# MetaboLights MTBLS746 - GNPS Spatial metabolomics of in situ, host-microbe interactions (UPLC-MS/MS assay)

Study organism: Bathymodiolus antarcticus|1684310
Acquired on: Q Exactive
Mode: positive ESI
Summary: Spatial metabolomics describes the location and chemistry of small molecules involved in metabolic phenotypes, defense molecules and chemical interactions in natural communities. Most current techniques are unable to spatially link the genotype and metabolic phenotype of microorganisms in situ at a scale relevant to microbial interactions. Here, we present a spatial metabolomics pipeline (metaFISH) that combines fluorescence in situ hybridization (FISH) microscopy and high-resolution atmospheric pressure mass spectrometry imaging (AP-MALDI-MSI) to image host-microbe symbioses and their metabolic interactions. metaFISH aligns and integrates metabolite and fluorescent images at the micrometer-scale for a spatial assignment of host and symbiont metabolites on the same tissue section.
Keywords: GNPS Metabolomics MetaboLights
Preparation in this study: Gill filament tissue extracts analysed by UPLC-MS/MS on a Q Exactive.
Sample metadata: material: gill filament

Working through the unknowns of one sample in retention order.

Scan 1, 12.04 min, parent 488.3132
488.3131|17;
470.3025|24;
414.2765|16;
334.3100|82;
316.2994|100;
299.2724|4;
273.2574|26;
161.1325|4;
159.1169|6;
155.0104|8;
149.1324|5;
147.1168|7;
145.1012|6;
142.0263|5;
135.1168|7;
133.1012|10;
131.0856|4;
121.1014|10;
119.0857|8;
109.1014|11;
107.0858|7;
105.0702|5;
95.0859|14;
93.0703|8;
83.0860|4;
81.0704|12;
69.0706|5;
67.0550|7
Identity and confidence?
By mass alone: 159.1169 C12H15+, 149.1324 C11H17+, 147.1168 C11H15+, 145.1012 C11H13+, 135.1168 C10H15+, 133.1012 C10H13+, 119.0857 C9H11+, 109.1014 C8H13+, 107.0858 C8H11+, 105.0702 C8H9+, 95.0859 C7H11+, 93.0703 C7H9+, 81.0704 C6H9+.

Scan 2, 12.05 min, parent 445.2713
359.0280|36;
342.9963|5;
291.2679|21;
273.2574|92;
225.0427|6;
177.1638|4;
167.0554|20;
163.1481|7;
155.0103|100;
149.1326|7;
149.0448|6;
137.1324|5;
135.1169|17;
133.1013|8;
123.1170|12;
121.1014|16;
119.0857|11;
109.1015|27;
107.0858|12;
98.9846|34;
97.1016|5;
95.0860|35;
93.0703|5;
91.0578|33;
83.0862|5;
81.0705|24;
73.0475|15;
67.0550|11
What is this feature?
By mass alone: 163.1481 C12H19+, 149.1326 C11H17+, 149.0448 C5H9O5+, 137.1324 C10H17+, 135.1169 C10H15+, 133.1013 C10H13+, 123.1170 C9H15+, 119.0857 C9H11+, 109.1015 C8H13+, 107.0858 C8H11+, 97.1016 C7H13+, 95.0860 C7H11+, 93.0703 C7H9+, 83.0862 C6H11+, 81.0705 C6H9+.

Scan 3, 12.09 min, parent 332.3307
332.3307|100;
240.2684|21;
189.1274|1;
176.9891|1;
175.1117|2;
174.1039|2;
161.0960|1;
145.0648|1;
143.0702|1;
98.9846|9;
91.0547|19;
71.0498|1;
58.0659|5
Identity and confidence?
By mass alone: 91.0547 C7H7+. Often a marker: 91.0547 (benzyl or tropylium); isomers are possible.

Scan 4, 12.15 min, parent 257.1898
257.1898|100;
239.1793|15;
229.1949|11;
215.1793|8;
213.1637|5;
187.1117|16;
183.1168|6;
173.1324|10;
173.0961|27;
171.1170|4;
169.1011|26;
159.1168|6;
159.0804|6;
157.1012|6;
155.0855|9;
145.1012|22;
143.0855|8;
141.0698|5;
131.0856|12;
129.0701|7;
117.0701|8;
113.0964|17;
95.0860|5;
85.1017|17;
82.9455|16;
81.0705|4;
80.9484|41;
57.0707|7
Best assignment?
Composition C18H25O+; not identified further.
Fragment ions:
  57.0707 C4H9+
  81.0705 C6H9+
  85.1017 C6H13+
  95.0860 C7H11+
  113.0964 C7H13O+
  117.0701 C9H9+
  129.0701 C10H9+
  131.0856 C10H11+
  141.0698 C11H9+
  143.0855 C11H11+
  145.1012 C11H13+
  155.0855 C12H11+
  157.1012 C12H13+
  159.0804 C11H11O+
  159.1168 C12H15+
  169.1011 C13H13+
  171.1170 C13H15+
  173.0961 C12H13O+
  173.1324 C13H17+
  183.1168 C14H15+
  187.1117 C13H15O+
  213.1637 C16H21+
  215.1793 C16H23+
  229.1949 C17H25+
  239.1793 C18H23+
  257.1898 precursor

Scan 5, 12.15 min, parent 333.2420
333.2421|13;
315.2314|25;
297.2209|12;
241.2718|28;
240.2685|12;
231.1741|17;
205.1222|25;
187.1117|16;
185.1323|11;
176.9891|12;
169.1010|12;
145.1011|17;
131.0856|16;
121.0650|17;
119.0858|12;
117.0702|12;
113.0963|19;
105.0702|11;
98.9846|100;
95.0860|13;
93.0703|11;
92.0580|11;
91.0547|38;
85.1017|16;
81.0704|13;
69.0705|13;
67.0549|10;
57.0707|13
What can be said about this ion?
Composition C21H33O3+; not identified further.
Fragment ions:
  57.0707 C4H9+
  67.0549 C5H7+
  69.0705 C5H9+
  81.0704 C6H9+
  85.1017 C6H13+
  91.0547 C7H7+
  93.0703 C7H9+
  95.0860 C7H11+
  105.0702 C8H9+
  113.0963 C7H13O+
  117.0702 C9H9+
  119.0858 C9H11+
  121.0650 C8H9O+
  131.0856 C10H11+
  145.1011 C11H13+
  169.1010 C13H13+
  185.1323 C14H17+
  187.1117 C13H15O+
  205.1222 C13H17O2+
  231.1741 C16H23O+
  333.2421 precursor
Structure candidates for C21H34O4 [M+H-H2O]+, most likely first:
  CCCCCCC(=O)C=CC1CCC(O)C1CC=CCCCC(=O)O: 0.18
  not listed: 0.82

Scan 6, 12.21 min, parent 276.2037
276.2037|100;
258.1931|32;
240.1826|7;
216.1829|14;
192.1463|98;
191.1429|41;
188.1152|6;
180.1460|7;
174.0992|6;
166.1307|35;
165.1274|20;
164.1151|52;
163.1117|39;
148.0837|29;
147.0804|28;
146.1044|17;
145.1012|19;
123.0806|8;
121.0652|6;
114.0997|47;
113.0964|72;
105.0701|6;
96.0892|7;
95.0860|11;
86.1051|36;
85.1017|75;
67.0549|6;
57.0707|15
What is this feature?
Composition C18H27O2+; not identified further. The selected precursor is its M+1 isotope peak.

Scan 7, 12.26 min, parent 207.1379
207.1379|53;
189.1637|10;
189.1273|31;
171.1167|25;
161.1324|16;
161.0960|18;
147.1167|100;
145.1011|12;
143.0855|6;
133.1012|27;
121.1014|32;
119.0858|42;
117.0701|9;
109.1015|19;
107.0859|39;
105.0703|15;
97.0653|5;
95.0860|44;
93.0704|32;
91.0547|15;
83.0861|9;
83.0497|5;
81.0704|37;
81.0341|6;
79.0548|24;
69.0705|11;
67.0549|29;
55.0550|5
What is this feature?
Ion formula probably C13H19O2+. This spectrum alone may not be enough to confirm it.
Fragment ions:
  55.0550 C4H7+
  67.0549 C5H7+
  69.0705 C5H9+
  79.0548 C6H7+
  81.0341 C5H5O+
  81.0704 C6H9+
  83.0497 C5H7O+
  83.0861 C6H11+
  91.0547 C7H7+
  93.0704 C7H9+
  95.0860 C7H11+
  97.0653 C6H9O+
  105.0703 C8H9+
  107.0859 C8H11+
  109.1015 C8H13+
  117.0701 C9H9+
  119.0858 C9H11+
  133.1012 C10H13+
  143.0855 C11H11+
  145.1011 C11H13+
  147.1167 C11H15+
  161.0960 C11H13O+
  161.1324 C12H17+
  171.1167 C13H15+
  189.1273 C13H17O+
  207.1379 precursor

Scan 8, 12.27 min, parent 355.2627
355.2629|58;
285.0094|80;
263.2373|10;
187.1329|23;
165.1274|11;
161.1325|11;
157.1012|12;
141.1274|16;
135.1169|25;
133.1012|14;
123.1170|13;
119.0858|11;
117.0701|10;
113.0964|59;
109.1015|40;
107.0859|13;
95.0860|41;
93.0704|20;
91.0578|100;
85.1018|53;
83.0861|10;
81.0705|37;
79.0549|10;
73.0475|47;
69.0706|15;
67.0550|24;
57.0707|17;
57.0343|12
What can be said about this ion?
Ion formula probably C24H35O2+.
Fragment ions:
  57.0343 C3H5O+
  57.0707 C4H9+
  67.0550 C5H7+
  69.0706 C5H9+
  79.0549 C6H7+
  81.0705 C6H9+
  83.0861 C6H11+
  85.1018 C6H13+
  93.0704 C7H9+
  95.0860 C7H11+
  107.0859 C8H11+
  109.1015 C8H13+
  113.0964 C7H13O+
  117.0701 C9H9+
  119.0858 C9H11+
  123.1170 C9H15+
  133.1012 C10H13+
  135.1169 C10H15+
  141.1274 C9H17O+
  157.1012 C12H13+
  161.1325 C12H17+
  165.1274 C11H17O+
  263.2373 C18H31O+
  355.2629 precursor

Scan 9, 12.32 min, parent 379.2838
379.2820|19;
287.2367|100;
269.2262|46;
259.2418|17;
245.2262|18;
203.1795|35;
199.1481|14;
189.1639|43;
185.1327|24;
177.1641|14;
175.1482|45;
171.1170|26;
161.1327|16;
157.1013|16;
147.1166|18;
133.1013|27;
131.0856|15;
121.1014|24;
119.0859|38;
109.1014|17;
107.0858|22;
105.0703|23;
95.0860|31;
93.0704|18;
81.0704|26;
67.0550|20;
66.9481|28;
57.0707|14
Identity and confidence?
Composition C23H39O4+; not identified further. Likely class: Glycerolipids.
Fragment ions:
  57.0707 C4H9+
  67.0550 C5H7+
  81.0704 C6H9+
  93.0704 C7H9+
  95.0860 C7H11+
  105.0703 C8H9+
  107.0858 C8H11+
  109.1014 C8H13+
  119.0859 C9H11+
  131.0856 C10H11+
  133.1013 C10H13+
  147.1166 C11H15+
  157.1013 C12H13+
  161.1327 C12H17+
  171.1170 C13H15+
  175.1482 C13H19+
  177.1641 C13H21+
  185.1327 C14H17+
  189.1639 C14H21+
  199.1481 C15H19+
  203.1795 C15H23+
  245.2262 C18H29+
  259.2418 C19H31+
  269.2262 C20H29+
  379.2820 precursor

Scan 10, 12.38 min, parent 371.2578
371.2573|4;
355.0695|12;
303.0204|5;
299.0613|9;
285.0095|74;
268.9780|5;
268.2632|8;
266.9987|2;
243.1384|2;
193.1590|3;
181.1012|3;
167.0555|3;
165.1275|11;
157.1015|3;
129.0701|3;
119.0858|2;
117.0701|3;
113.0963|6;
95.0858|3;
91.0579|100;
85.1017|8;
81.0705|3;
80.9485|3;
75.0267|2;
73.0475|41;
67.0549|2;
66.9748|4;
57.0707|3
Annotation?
Likely siloxane background ion.

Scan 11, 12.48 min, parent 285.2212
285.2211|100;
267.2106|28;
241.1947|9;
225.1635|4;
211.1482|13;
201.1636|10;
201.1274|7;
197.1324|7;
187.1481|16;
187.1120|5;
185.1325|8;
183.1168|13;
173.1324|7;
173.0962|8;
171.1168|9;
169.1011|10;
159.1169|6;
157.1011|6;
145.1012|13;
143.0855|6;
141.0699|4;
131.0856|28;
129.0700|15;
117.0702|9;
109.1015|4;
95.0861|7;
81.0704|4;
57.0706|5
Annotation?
A weak lead: FA 20:5, C20H30O2, [M+H-H2O]+.
Fragment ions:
  57.0706 C4H9+
  81.0704 C6H9+
  95.0861 C7H11+
  109.1015 C8H13+
  117.0702 C9H9+
  129.0700 C10H9+
  131.0856 C10H11+
  141.0699 C11H9+
  143.0855 C11H11+
  145.1012 C11H13+
  157.1011 C12H13+
  159.1169 C12H15+
  169.1011 C13H13+
  171.1168 C13H15+
  173.0962 C12H13O+
  173.1324 C13H17+
  183.1168 C14H15+
  185.1325 C14H17+
  187.1120 C13H15O+
  187.1481 C14H19+
  197.1324 C15H17+
  201.1274 C14H17O+
  201.1636 C15H21+
  211.1482 C16H19+
  225.1635 C17H21+
  241.1947 C18H25+
  267.2106 C20H27+
  285.2211 precursor

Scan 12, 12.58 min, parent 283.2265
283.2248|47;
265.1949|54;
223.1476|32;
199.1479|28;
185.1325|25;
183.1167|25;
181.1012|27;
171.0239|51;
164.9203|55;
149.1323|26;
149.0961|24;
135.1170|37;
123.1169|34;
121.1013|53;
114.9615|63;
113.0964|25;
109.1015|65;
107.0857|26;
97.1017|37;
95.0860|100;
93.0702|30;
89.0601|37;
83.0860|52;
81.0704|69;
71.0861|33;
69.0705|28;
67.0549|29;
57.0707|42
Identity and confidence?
Composition C17H31O3+; not identified further. This scan alone may not settle the call.
Fragment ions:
  57.0707 C4H9+
  67.0549 C5H7+
  69.0705 C5H9+
  71.0861 C5H11+
  81.0704 C6H9+
  83.0860 C6H11+
  93.0702 C7H9+
  95.0860 C7H11+
  97.1017 C7H13+
  107.0857 C8H11+
  109.1015 C8H13+
  113.0964 C7H13O+
  123.1169 C9H15+
  135.1170 C10H15+
  149.0961 C10H13O+
  149.1323 C11H17+
  185.1325 C14H17+
  199.1479 C15H19+
  283.2248 precursor

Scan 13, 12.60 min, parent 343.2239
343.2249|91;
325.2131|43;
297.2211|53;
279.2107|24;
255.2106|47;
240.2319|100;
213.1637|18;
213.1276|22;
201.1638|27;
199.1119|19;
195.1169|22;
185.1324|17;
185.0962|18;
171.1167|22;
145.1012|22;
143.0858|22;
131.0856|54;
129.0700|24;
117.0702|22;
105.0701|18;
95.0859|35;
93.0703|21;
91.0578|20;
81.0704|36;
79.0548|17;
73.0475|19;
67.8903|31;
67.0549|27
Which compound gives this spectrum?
Ion formula probably C20H32NaO3+.
Fragment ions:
  67.0549 C5H7+
  79.0548 C6H7+
  81.0704 C6H9+
  93.0703 C7H9+
  95.0859 C7H11+
  105.0701 C8H9+
  117.0702 C9H9+
  129.0700 C10H9+
  131.0856 C10H11+
  143.0858 C11H11+
  145.1012 C11H13+
  171.1167 C13H15+
  185.0962 C13H13O+
  185.1324 C14H17+
  201.1638 C15H21+
  213.1637 C16H21+
  255.2106 C19H27+
  343.2249 precursor

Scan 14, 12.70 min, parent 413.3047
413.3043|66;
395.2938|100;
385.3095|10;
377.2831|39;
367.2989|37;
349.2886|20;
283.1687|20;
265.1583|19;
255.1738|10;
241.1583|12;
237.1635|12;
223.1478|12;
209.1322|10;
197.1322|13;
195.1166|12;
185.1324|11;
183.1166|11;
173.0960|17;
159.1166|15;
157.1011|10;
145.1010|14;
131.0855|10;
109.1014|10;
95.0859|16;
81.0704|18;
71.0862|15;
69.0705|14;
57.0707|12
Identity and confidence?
Likely formula C27H44O5 ([M+H-2H2O]+, ion C27H41O3+).

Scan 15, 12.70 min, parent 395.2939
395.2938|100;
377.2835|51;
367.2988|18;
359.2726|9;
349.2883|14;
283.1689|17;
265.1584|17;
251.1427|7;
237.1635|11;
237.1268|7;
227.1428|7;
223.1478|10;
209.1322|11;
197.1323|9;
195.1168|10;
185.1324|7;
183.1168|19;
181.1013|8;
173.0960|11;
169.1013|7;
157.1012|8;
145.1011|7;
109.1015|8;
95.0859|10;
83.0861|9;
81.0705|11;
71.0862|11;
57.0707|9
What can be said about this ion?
Composition C27H39O2+; not identified further.
Fragment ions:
  57.0707 C4H9+
  71.0862 C5H11+
  81.0705 C6H9+
  83.0861 C6H11+
  95.0859 C7H11+
  109.1015 C8H13+
  145.1011 C11H13+
  157.1012 C12H13+
  169.1013 C13H13+
  173.0960 C12H13O+
  181.1013 C14H13+
  183.1168 C14H15+
  185.1324 C14H17+
  195.1168 C15H15+
  197.1323 C15H17+
  209.1322 C16H17+
  223.1478 C17H19+
  227.1428 C16H19O+
  237.1635 C18H21+
  265.1584 C19H21O+
  395.2938 precursor

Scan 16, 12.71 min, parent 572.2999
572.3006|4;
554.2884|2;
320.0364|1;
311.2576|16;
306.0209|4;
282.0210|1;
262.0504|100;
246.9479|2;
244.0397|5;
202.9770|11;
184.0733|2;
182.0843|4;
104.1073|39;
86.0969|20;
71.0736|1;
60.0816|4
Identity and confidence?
By mass alone: 104.1073 C5H14NO+, 86.0969 C5H12N+. Often a marker: 104.1073 (choline); isomers are possible.

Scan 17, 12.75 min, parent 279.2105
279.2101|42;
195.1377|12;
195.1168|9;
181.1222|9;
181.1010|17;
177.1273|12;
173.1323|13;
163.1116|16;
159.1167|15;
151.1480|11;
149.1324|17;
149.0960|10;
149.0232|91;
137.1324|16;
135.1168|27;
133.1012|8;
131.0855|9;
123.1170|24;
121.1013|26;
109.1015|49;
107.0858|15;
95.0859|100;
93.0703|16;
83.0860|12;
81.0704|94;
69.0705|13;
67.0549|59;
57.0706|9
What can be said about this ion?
By mass alone: 173.1323 C13H17+, 149.1324 C11H17+, 135.1168 C10H15+, 133.1012 C10H13+, 131.0855 C10H11+, 123.1170 C9H15+, 109.1015 C8H13+, 107.0858 C8H11+, 95.0859 C7H11+, 93.0703 C7H9+, 83.0860 C6H11+, 81.0704 C6H9+, 69.0705 C5H9+, 67.0549 C5H7+.

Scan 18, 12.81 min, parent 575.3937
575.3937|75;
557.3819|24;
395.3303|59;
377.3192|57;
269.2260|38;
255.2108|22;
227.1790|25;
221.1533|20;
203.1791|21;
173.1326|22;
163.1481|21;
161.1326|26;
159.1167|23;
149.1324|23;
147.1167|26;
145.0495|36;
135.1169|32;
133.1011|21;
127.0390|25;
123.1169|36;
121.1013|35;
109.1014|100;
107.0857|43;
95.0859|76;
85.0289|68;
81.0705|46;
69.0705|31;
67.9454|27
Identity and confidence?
Likely formula C34H54O7 ([M+H]+, ion C34H55O7+).
Fragment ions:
  69.0705 C5H9+
  81.0705 C6H9+
  85.0289 C4H5O2+
  95.0859 C7H11+
  107.0857 C8H11+
  109.1014 C8H13+
  123.1169 C9H15+
  127.0390 C6H7O3+
  133.1011 C10H13+
  135.1169 C10H15+
  145.0495 C6H9O4+
  147.1167 C11H15+
  149.1324 C11H17+
  159.1167 C12H15+
  161.1326 C12H17+
  163.1481 C12H19+
  173.1326 C13H17+
  203.1791 C15H23+
  221.1533 C14H21O2+
  255.2108 C19H27+
  575.3937 precursor

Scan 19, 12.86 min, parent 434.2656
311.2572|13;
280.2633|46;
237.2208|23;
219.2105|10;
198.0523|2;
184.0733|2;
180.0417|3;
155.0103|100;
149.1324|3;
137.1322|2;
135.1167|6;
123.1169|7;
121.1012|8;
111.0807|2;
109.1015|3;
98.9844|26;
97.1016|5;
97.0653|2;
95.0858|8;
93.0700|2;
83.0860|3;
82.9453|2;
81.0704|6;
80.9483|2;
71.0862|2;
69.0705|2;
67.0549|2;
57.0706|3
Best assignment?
By mass alone: 135.1167 C10H15+, 123.1169 C9H15+, 97.1016 C7H13+, 95.0858 C7H11+, 81.0704 C6H9+.
